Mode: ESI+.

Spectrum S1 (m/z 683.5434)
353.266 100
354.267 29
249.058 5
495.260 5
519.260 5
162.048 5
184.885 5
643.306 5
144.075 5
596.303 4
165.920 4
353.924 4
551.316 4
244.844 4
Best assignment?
The ion is C38H76NaO8+. This scan alone may not settle the call. It comes off at 8.3 min.

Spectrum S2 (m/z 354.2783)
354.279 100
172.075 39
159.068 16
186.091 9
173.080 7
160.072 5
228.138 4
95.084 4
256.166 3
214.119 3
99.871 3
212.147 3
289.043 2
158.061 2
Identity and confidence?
Ion formula probably C24H36NO+. This scan alone may not settle the call. It comes off at 8.1 min.
Annotated peaks: 354.279: precursor; 228.138: C15H18NO+; 186.091: C12H12NO+; 172.075: C11H10NO+; 95.084: C7H11+

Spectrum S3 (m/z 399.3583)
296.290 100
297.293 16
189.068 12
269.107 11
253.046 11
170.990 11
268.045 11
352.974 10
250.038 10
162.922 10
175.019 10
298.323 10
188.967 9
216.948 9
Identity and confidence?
Likely formula C23H46N2O3 ([M+H]+, ion C23H47N2O3+). Some main peaks are unassigned, so the spectrum may be mixed. It comes off at 6.7 min.

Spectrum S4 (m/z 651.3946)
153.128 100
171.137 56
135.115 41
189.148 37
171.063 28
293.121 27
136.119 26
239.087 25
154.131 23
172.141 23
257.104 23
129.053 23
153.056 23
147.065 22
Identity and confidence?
Likely formula C32H58O13 ([M+H]+, ion C32H59O13+). It comes off at 7.4 min.

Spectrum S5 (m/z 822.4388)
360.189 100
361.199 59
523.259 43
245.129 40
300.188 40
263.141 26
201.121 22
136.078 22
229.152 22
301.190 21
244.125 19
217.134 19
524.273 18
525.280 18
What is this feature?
Likely formula C42H59N7O10 ([M+H]+, ion C42H60N7O10+). This scan alone may not settle the call. It comes off at 4.3 min.
Annotated peaks: 301.190: C18H25N2O2+; 300.188: C9H26N5O6+; 263.141: C19H19O+; 245.129: C14H17N2O2+; 244.125: C5H18N5O6+; 217.134: C13H17N2O+
Structure candidates for C42H59N7O10 [M+H]+, most likely first: 8% CC(C)CC(NC(=O)C(N)CO)C(=O)NC(C(=O)NC(Cc1ccc(O)cc1)C(=O)N1CCCC1C(=O)NC(Cc1ccccc1)C(=O)N1CCCC1C(=O)O)C(C)C (in silico); 3% CCC(C)C(NC(=O)C(N)CO)C(=O)NC(C(=O)NC(Cc1ccc(O)cc1)C(=O)N1CCCC1C(=O)NC(Cc1ccccc1)C(=O)N1CCCC1C(=O)O)C(C)C (in silico); 89% not listed

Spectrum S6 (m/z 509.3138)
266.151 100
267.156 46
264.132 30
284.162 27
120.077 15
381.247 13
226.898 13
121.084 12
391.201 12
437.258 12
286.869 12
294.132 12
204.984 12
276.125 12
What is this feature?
Ion formula probably C32H42N2NaO2+. This scan alone may not settle the call. It comes off at 5.5 min.

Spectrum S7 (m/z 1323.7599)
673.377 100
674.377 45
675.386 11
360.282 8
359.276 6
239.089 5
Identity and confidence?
The ion is C64H116NaO26+. This ion alone may not settle the call. Some main peaks are unassigned, so the spectrum may be mixed. It comes off at 7.0 min.

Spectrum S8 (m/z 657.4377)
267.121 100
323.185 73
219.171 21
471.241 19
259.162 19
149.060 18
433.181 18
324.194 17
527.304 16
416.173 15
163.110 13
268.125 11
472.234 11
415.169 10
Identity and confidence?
Likely formula C39H60O8 ([M+H]+, ion C39H61O8+). This scan alone may not settle the call. It comes off at 8.5 min.
Annotated peaks: 433.181: C23H29O8+; 323.185: C18H27O5+; 267.121: C14H19O5+; 149.060: C9H9O2+
Structure candidates for C39H60O8 [M+H]+, most likely first: 24% CC(C)(C)c1cc(CCC(=O)OCC(CO)(CO)COC(=O)CCc2cc(C(C)(C)C)c(O)c(C(C)(C)C)c2)cc(C(C)(C)C)c1O; 7% CC(C)(C)c1cc(CCC(=O)OCC(C)(COC(=O)CCc2cc(C(C)(C)C)c(O)c(C(C)(C)C)c2)C(O)O)cc(C(C)(C)C)c1O; 3% CC(C)(C)c1cc(CCC(=O)OCOCCCOCOC(=O)CCc2cc(C(C)(C)C)c(O)c(C(C)(C)C)c2)cc(C(C)(C)C)c1O; 66% not listed

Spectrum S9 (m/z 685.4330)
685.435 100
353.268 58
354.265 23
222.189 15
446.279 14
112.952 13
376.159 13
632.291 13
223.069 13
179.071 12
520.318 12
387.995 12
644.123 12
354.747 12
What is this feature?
The ion is C42H63NaO4P+. This ion alone may not settle the call. It comes off at 8.4 min.

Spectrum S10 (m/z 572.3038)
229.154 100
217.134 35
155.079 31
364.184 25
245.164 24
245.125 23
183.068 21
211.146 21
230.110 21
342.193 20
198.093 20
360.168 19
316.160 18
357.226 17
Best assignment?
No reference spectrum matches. No formula scored well. It comes off at 4.4 min.

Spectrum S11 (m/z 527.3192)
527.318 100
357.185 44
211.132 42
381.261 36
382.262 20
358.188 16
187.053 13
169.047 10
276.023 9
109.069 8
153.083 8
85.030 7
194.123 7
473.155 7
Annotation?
The ion is C26H48NaO9+. This scan alone may not settle the call. It comes off at 7.4 min.

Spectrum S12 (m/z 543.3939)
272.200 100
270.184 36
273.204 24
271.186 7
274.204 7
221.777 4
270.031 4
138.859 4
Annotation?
Ion formula probably C36H51N2O2+. It comes off at 6.3 min.
Annotated peaks: 272.200: C18H26NO+; 270.184: C18H24NO+

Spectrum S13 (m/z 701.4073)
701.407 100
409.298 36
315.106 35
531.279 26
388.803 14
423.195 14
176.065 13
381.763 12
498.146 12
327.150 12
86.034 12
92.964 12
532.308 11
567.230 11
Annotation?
The ion is C34H62NaO13+. This scan alone may not settle the call. It comes off at 7.5 min.

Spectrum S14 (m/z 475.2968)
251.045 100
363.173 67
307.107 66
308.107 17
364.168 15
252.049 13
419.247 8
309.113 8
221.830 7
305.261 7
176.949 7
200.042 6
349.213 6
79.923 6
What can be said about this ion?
[M+H]+ of C28H43O4P; best candidate, uncertain: bis(2,4-ditert-butylphenyl) hydrogen phosphate, CC(C)(C)c1ccc(OP(=O)(O)Oc2ccc(C(C)(C)C)cc2C(C)(C)C)c(C(C)(C)C)c1. Class: Organic phosphoric acids and derivatives. It comes off at 8.4 min.
Annotated peaks: 363.173: C20H28O4P+; 307.107: C16H20O4P+; 251.045: C12H12O4P+
Structure candidates for C28H43O4P [M+H]+, most likely first: 66% bis(2,4-ditert-butylphenyl) hydrogen phosphate, CC(C)(C)c1ccc(OP(=O)(O)Oc2ccc(C(C)(C)C)cc2C(C)(C)C)c(C(C)(C)C)c1; 34% not listed

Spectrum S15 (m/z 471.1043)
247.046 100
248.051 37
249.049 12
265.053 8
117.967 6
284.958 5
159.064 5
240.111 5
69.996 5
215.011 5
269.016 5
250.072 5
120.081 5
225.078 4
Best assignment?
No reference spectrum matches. Candidate ion formulas, none certain: C14H25N4O10P2+ 0.25. It comes off at 4.8 min.

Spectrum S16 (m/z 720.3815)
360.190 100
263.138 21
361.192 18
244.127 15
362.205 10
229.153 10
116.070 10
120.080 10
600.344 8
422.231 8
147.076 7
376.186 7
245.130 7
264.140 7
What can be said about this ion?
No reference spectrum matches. No formula scored well. Small ions: 120.080 C8H10N+, 116.070 C5H10NO2+. It comes off at 4.2 min.

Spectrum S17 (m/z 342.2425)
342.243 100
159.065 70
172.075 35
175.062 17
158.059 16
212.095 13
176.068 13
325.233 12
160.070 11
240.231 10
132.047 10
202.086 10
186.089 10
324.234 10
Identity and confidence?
Ion formula probably C22H32NO2+. It comes off at 7.3 min.

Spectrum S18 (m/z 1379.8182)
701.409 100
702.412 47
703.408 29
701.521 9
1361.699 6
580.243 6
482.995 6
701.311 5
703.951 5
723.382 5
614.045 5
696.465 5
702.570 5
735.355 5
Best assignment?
Ion formula probably C68H124NaO26+. This ion alone may not settle the call. Some main peaks are unassigned, so the spectrum may be mixed. It comes off at 7.6 min.

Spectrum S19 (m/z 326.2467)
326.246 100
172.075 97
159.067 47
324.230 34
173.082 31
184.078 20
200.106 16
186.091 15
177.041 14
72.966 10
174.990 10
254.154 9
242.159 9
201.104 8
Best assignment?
Likely formula C22H31NO ([M+H]+, ion C22H32NO+). Class: Quinolines and derivatives. It comes off at 7.4 min.
Annotated peaks: 326.246: precursor; 254.154: C17H20NO+ (loss of C5H12); 200.106: C13H14NO+; 186.091: C12H12NO+; 172.075: C11H10NO+
Structure candidates for C22H31NO [M+H]+, most likely first: 13% 2-[(Z)-dodec-5-enyl]-1-methylquinolin-4-one, CCCCCCC=CCCCCc1cc(=O)c2ccccc2n1C; 10% 3-[(E)-dodec-1-enyl]-2-methyl-1H-quinolin-4-one, CCCCCCCCCCC=Cc1c(C)[nH]c2ccccc2c1=O; 10% 2-[(Z)-dodec-7-enyl]-1-methylquinolin-4-one, CCCCC=CCCCCCCc1cc(=O)c2ccccc2n1C; 4% 2-[(Z)-dodec-3-enyl]-1-methylquinolin-4-one, CCCCCCCCC=CCCc1cc(=O)c2ccccc2n1C; 63% not listed

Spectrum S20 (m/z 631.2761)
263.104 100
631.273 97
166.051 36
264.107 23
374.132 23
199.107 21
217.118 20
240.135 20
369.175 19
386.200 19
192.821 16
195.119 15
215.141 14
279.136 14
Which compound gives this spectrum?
Likely formula C26H42N6O10S ([M+H]+, ion C26H43N6O10S+). Class: Polypeptides. This scan alone may not settle the call. It comes off at 2.4 min.
Annotated peaks: 631.273: precursor; 199.107: C9H15N2O3+; 166.051: C8H8NO3+
Structure candidates for C26H42N6O10S [M+H]+, most likely first: 19% CS(=O)CCC(NC(=O)C1CCCN1C(=O)C(CCC(=O)O)NC(=O)C(CCCCN)NC(=O)C1CCC(=O)N1)C(=O)O (in silico); 81% not listed

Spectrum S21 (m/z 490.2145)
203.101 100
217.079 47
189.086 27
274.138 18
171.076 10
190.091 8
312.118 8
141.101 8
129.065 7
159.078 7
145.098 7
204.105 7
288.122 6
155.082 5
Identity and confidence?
Ion formula probably C19H32N5O10+. It comes off at 0.9 min.
Annotated peaks: 312.118: C13H18N3O6+; 288.122: C16H18NO4+; 274.138: C11H20N3O5+; 203.101: C8H15N2O4+; 189.086: C7H13N2O4+; 171.076: C7H11N2O3+; 155.082: C7H11N2O2+; 141.101: C7H13N2O+; 129.065: C5H9N2O2+

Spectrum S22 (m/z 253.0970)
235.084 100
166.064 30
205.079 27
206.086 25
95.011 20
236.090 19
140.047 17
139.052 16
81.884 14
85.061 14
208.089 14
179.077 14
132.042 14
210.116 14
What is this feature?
Likely formula C15H12N2O2 ([M+H]+, ion C15H13N2O2+). Some main peaks are unassigned, so the spectrum may be mixed. It comes off at 4.7 min.

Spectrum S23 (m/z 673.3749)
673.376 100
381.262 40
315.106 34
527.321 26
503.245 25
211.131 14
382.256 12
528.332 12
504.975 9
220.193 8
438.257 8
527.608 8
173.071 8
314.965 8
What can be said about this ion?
Ion formula probably C32H58NaO13+. It comes off at 6.9 min.
Structure candidates for C32H58O13 [M+Na]+, most likely first: 38% Rha-Rha-C10-C10, CCCCCCCC(CC(=O)O)OC(=O)CC(CCCCCCC)OC1OC(C)C(O)C(O)C1OC1OC(C)C(O)C(O)C1O; 5% CCCCCCCC(CC(=O)O)OC(=O)CC(CCCCCCC)OC1OC(C)C(O)C(OC2OC(C)C(O)C(O)C2O)C1O; 4% CCCCCC(C)C(CC(=O)O)OC(=O)CC(OC1OC(C)C(O)C(O)C1OC1OC(C)C(O)C(O)C1O)C(C)CCCCC; 53% not listed

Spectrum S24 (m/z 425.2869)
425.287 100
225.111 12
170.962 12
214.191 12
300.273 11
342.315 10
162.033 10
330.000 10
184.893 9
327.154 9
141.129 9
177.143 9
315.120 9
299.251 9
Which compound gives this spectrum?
Ion formula probably C22H42NaO6+. This scan alone may not settle the call. It comes off at 8.6 min.

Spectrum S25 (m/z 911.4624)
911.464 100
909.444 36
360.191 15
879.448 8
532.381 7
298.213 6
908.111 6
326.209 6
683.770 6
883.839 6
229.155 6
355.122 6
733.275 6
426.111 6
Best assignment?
Likely formula C46H64N8O10 ([M+Na]+, ion C46H64N8NaO10+). Class: Carboxylic acids and derivatives. This ion alone may not settle the call. It comes off at 4.3 min.

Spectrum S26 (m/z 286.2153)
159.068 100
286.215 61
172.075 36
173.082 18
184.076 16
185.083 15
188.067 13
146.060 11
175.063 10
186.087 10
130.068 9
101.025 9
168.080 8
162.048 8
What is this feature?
Ion formula probably C19H28NO+. Class: Quinolines and derivatives. It comes off at 6.6 min.
Annotated peaks: 286.215: precursor; 172.075: C11H10NO+; 146.060: C9H8NO+
Structure candidates for C19H27NO [M+H]+, most likely first: 20% 2-Decyl-1H-quinolin-4-one, CCCCCCCCCCc1cc(=O)c2ccccc2[nH]1; 80% not listed

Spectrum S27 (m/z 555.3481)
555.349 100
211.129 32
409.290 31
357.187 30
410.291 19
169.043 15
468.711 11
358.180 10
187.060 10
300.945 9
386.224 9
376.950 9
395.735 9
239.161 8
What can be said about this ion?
Ion formula probably C28H52NaO9+. This scan alone may not settle the call. It comes off at 8.1 min.

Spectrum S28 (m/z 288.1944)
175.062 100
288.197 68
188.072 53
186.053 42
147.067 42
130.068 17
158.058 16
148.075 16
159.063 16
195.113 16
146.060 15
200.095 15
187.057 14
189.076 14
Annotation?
Ion formula probably C18H26NO2+. It comes off at 7.1 min.

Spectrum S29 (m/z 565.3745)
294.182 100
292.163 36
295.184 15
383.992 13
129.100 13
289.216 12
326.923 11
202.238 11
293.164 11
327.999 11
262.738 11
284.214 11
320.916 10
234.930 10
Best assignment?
Ion formula probably C36H50N2NaO2+. This ion alone may not settle the call. Some main peaks are unassigned, so the spectrum may be mixed. It comes off at 6.3 min.

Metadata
Source: Pseudomonas aeruginosa
Mass spectrometer: maXis
Preparation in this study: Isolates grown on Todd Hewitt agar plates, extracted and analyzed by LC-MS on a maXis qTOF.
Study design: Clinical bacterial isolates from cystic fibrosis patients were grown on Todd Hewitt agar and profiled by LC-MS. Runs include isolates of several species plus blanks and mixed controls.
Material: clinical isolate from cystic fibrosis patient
Medium: Todd Hewitt agar
Dataset: CF Strains Todd Hewitt Agar
Repository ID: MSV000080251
